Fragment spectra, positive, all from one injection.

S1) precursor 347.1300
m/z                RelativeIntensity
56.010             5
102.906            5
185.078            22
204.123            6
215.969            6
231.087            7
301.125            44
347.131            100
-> Neutral losses: CH2O2 to 301.125, C6H10O5 to 185.078. Ion C13H24NaO9+, likely [M+Na]+ of C13H24O9; structure open. This scan alone may not settle the call. Retention 0.9 min.

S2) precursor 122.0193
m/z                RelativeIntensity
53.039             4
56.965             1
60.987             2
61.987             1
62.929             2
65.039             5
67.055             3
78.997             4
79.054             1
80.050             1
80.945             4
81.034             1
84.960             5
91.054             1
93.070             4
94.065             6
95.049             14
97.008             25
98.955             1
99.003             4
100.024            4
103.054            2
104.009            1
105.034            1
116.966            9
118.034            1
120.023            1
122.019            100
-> Formula: undetermined. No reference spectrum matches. Retention 0.9 min.

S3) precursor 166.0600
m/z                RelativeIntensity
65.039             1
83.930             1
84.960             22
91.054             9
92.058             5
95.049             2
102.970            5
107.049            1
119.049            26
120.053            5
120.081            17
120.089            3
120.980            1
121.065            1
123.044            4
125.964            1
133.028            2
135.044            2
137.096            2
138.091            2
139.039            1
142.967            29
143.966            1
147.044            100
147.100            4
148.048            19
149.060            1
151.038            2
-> Formula: undetermined. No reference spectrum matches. Retention 0.9 min.

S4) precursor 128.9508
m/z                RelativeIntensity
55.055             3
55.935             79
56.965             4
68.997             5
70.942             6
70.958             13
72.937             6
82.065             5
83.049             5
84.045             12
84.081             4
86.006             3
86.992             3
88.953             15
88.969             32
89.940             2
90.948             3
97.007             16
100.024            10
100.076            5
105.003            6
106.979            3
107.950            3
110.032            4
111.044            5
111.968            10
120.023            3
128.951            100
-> Reads as inorganic or metal-containing ion. Retention 1.0 min.

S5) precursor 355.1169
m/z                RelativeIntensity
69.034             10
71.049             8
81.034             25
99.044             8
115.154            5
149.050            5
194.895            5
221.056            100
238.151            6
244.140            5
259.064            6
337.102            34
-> Low-mass fragments fit 99.044 C5H7O2+, 81.034 C5H5O+, 69.034 C4H5O+. Formula: undetermined. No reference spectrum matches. Retention 1.0 min.

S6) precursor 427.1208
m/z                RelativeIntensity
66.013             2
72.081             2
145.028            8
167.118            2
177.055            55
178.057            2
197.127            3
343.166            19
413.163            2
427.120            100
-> Ion C17H24NaO11+, likely [M+Na]+ of C17H24O11; structure open. This scan alone may not settle the call. Retention 1.1 min.

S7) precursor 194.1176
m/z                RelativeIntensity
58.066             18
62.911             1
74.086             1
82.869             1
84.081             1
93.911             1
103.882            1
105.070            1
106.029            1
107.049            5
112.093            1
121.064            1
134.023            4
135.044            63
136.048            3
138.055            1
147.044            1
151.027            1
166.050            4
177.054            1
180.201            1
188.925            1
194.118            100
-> Neutral losses: C3H9N to 135.044. Peaks explained: 135.044 C8H7O2+, 107.049 C7H7O+, 58.066 C3H8N+. [M]+ of C11H16NO2; a weak lead is (4-carboxyphenyl)methyl-trimethylazanium, C[N+](C)(C)Cc1ccc(C(=O)O)cc1 or something close to it. Retention 1.1 min.
Chance of each structure for C11H16NO2 [M]+: 0.49 (4-carboxyphenyl)methyl-trimethylazanium, C[N+](C)(C)Cc1ccc(C(=O)O)cc1; 0.06 (3-carboxyphenyl)methyl-trimethylazanium, C[N+](C)(C)Cc1cccc(C(=O)O)c1; 0.45 not listed

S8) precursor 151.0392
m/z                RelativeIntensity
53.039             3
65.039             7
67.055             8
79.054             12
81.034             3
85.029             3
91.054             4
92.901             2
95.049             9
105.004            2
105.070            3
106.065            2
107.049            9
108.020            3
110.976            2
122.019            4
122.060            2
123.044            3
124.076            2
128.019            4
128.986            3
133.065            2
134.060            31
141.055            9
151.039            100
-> Neutral losses: CO to 123.044, CO2 to 107.049, C3H2O3 to 65.039. The ion is C8H7O3+. Retention 1.1 min.
Chance of each structure for C8H6O3 [M+H]+: 0.08 4-Carboxybenzaldehyde, O=Cc1ccc(C(=O)O)cc1; 0.03 Cc1ccc2ooc2c1C=O; 0.89 not listed

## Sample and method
Source given for the study: C57BL/6N
MS platform: Q Exactive
Preparation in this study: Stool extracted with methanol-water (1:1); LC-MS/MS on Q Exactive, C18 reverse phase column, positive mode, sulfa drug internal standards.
Sample metadata: material: rodent bedding; latitude and longitude as deposited: 42.06 N, 87.67 W; method: C18 reverse phase, positive mode, Q Exactive; time: necropsy; extract: methanol-water (1:1)
Project: ONR Primary - Stool
Keywords: sleep, GNPS, ONR, Stool, Metabolomics
